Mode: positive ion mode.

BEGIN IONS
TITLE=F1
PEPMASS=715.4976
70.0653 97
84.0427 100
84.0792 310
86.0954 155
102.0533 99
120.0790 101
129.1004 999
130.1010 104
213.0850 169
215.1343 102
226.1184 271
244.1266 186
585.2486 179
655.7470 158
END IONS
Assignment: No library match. No confident formula. By mass alone: 120.0790 C8H10N+, 86.0954 C5H12N+. Retention time: 2.9 min.

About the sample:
Source: Homo sapiens
MS platform: impact
Sample: material: intestinal biopsy; clinical group: inflammatory bowel disease
Repository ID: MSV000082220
